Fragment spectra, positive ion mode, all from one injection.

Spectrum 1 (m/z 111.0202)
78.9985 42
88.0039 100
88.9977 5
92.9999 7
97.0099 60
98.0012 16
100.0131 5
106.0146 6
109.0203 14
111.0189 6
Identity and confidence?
Tentative composition C2H8O3P+. This scan alone may not settle the call. Some main peaks are unassigned, so the spectrum may be mixed. Retention 8.8 min.

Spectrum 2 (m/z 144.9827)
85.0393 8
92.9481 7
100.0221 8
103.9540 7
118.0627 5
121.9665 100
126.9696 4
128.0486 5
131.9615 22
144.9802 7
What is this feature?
Likely inorganic or metal-containing ion. (p = 0.80). Retention 8.7 min.

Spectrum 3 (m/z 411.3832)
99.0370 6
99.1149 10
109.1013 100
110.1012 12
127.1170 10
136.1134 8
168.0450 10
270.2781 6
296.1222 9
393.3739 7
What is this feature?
Tentative composition C26H51O3+. (p = 0.89). Retention 7.7 min.
Annotated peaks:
393.3739 C26H49O2+ loss of H2O
109.1013 C8H13+
Structure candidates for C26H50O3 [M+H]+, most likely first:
4-(oxolan-2-yl)butan-2-yl octadecanoate, CCCCCCCCCCCCCCCCCC(=O)OC(C)CCC1CCCO1 (14%)
6-(oxiran-2-yl)hexyl octadecanoate, CCCCCCCCCCCCCCCCCC(=O)OCCCCCCC1CO1 (3%)
octyl (Z,12R)-12-hydroxyoctadec-9-enoate, CCCCCCCCOC(=O)CCCCCCCC=CCC(O)CCCCCC (3%)
something else (80%)

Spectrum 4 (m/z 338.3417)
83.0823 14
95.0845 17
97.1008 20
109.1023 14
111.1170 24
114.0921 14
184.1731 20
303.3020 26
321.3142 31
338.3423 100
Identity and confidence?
Probably FA 22:1 amide, C22H43NO, as [M+H]+. Retention 7.8 min.

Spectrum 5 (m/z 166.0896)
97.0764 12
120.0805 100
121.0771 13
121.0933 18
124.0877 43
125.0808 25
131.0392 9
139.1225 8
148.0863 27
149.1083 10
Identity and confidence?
Unassigned. Retention 8.3 min.

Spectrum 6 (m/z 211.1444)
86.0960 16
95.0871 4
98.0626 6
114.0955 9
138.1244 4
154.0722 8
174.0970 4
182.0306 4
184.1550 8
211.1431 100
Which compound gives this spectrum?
Tentatively Cyclo(proline-leucine), CC(C)CC1NC(=O)C2CCCN2C1=O or a related isomer (C11H18N2O2, [M+H]+). Retention 8.8 min.

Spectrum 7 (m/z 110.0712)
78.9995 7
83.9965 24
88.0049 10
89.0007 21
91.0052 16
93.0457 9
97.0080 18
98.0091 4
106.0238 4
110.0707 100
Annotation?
The ion is C5H8N3+. This scan alone may not settle the call. Retention 9.0 min.

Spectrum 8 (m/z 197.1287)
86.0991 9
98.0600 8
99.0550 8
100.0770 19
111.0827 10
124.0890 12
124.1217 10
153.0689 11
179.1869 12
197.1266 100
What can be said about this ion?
Tentative composition C10H17N2O2+. Retention 8.5 min.

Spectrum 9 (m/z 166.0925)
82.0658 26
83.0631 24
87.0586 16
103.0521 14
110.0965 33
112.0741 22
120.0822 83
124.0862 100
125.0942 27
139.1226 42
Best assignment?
No annotation. Retention 8.4 min.

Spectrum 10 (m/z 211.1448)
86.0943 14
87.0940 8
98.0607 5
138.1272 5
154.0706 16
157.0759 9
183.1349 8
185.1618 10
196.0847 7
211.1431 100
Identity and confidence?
The ion is C11H19N2O2+. This scan alone may not settle the call. Retention 8.3 min.

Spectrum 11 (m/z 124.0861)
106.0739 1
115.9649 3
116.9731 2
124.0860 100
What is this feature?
Tentative composition C6H10N3+. This scan alone may not settle the call. Retention 7.8 min.

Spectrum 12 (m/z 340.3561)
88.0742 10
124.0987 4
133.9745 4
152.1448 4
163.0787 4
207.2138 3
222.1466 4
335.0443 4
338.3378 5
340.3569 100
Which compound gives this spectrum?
Tentative composition C22H46NO+. This scan alone may not settle the call. Retention 8.0 min.

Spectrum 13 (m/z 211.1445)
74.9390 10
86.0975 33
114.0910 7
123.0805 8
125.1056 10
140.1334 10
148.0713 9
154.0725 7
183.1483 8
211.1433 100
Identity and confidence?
The ion is C11H19N2O2+. This scan alone may not settle the call. Retention 7.7 min.

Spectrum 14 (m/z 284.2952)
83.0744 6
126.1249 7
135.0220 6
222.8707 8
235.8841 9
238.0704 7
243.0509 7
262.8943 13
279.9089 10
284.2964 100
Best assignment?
Tentative composition C18H38NO+. Retention 7.7 min.

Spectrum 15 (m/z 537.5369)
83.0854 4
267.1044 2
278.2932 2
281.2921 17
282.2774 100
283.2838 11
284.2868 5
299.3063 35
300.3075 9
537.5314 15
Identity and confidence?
Tentatively N-[2-(hexadecanoylamino)ethyl]hexadecanamide, CCCCCCCCCCCCCCCC(=O)NCCNC(=O)CCCCCCCCCCCCCCC or a related isomer (C34H68N2O2, [M+H]+). Class: Fatty Acyls. This scan alone may not settle the call. (p = 0.63). Retention 7.4 min.
Annotated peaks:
537.5314 C34H69N2O2+ precursor
299.3063 C18H39N2O+
282.2774 C18H36NO+
281.2921 C18H37N2+
Structure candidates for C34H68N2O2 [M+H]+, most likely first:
N-[2-(hexadecanoylamino)ethyl]hexadecanamide, CCCCCCCCCCCCCCCC(=O)NCCNC(=O)CCCCCCCCCCCCCCC (63%)
something else (37%)

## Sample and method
Study organism: Homo sapiens
Instrument: maXis
Preparation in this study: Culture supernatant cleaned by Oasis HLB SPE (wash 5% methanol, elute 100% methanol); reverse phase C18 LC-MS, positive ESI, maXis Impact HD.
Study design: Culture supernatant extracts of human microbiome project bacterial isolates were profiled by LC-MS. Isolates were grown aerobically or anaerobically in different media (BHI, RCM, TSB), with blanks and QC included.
Sample: material: culture supernatant; medium: tryptic soy broth; strain: Bacteroides fragilis 3 1 12; setting: anaerobic; extract: SPE, 100% methanol elution; method: C18 reverse phase, positive ESI, maXis Impact HD
Dataset: HMP cultures full set
Tags: bacteria, cultures, gut
Accession: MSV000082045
